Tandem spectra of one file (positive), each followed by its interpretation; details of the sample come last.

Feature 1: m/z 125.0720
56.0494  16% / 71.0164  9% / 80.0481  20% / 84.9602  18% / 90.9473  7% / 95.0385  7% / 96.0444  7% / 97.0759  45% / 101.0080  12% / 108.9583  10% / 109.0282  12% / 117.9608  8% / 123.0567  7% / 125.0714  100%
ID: By mass alone: 97.0759 C5H9N2+, 56.0494 C3H6N+. No formula scored well. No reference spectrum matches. Retention 1.1 min.

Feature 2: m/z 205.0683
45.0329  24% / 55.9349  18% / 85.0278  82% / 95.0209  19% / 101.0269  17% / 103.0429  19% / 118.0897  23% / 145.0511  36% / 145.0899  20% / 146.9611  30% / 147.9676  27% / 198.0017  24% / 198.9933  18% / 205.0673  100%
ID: Ion formula probably C6H14NaO6+. A better scan would help confirm this. Much of the strong signal is not assigned to this ion. Retention 0.9 min.

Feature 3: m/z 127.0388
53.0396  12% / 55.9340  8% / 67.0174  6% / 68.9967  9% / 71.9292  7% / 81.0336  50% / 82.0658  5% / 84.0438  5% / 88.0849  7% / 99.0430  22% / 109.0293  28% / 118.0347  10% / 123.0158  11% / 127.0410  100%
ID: Mass differences fit H2O to 109.0293, CO to 99.0430, CH2O2 to 81.0336, C2H2O3 to 53.0396. By mass alone: 109.0293 C6H5O2+, 81.0336 C5H5O+. No formula scored well. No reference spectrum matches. Retention 1.0 min.

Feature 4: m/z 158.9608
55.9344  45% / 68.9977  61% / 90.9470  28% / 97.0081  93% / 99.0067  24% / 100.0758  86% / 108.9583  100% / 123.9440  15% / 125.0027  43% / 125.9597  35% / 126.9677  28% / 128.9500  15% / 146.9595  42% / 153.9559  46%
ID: Reads as inorganic or metal-containing ion. A better scan would help confirm this. Retention 1.1 min.

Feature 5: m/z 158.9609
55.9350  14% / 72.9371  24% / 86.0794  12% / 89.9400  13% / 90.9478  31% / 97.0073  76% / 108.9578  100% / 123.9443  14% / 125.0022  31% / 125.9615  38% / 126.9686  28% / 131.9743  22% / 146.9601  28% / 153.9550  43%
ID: Reads as inorganic or metal-containing ion. Retention 1.3 min.

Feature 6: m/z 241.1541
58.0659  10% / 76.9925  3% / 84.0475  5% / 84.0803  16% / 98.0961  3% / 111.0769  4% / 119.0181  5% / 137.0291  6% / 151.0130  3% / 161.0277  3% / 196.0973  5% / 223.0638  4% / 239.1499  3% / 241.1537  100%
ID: Ion formula C12H21N2O3+; adduct and structure open. Retention 0.9 min.

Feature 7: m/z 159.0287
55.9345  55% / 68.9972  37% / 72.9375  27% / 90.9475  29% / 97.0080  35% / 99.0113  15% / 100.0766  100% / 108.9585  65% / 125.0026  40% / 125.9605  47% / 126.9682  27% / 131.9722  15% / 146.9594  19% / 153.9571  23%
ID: No formula scored well. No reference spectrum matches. Retention 1.1 min.

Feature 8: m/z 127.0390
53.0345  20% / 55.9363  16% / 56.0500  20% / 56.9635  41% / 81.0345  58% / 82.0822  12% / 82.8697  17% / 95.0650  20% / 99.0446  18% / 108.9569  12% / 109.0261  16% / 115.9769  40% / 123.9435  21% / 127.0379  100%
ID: Ion formula C6H7O3+; adduct and structure open. Much of the strong signal is not assigned to this ion. Retention 1.0 min.

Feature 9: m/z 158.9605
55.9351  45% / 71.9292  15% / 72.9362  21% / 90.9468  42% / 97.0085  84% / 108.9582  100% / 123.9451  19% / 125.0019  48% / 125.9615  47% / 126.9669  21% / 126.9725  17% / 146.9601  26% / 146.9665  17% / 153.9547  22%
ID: Reads as inorganic or metal-containing ion. Retention 1.3 min.

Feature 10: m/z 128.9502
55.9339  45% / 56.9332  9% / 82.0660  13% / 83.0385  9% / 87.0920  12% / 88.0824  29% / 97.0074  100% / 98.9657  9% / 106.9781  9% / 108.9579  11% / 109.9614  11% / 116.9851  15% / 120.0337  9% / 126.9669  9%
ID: Ion formula probably C2H3Cl2O2+. A better scan would help confirm this. Much of the strong signal is not assigned to this ion. Retention 1.2 min.

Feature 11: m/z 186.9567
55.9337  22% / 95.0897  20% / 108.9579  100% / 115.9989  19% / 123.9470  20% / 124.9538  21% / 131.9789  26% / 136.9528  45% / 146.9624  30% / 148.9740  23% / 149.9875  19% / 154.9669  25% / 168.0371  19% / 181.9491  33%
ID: Reads as inorganic or metal-containing ion. Retention 1.2 min.

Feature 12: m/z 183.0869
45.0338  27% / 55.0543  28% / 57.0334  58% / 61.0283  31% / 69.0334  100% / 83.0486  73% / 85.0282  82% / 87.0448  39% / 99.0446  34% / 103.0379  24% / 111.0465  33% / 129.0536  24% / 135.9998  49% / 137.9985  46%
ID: By mass alone: 61.0283 C2H5O2+, 45.0338 C2H5O+. Tentative formulas, best first: C7H11N4O2+, score 0.23. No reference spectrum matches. Retention 0.8 min.

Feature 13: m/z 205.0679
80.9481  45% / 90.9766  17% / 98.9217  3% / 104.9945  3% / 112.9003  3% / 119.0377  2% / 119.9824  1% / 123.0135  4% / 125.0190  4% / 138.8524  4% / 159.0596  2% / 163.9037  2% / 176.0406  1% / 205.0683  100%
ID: Ion formula probably C6H14NaO6+. A better scan would help confirm this. Retention 0.7 min.

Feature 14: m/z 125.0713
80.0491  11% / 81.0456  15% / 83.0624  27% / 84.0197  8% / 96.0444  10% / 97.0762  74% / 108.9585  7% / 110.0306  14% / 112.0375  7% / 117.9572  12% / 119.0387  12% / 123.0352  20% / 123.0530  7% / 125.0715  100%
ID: Likely formula C6H8N2O ([M+H]+, ion C6H9N2O+). A better scan would help confirm this. Retention 1.1 min.
Annotated peaks: 80.0491 C5H6N+; 81.0456 C4H5N2+; 96.0444 C5H6NO+; 97.0762 C5H9N2+; 125.0715 C6H9N2O+ (precursor)

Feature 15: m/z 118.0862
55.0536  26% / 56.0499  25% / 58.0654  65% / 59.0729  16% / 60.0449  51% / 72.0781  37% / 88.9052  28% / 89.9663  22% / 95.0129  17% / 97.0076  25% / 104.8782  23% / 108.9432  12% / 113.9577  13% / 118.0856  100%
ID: Ion formula C5H12NO2+; adduct and structure open. Retention 1.1 min.

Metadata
Organism or sample type: Dictyotales
Instrument: UHPLC-ESI-MS qTof
Study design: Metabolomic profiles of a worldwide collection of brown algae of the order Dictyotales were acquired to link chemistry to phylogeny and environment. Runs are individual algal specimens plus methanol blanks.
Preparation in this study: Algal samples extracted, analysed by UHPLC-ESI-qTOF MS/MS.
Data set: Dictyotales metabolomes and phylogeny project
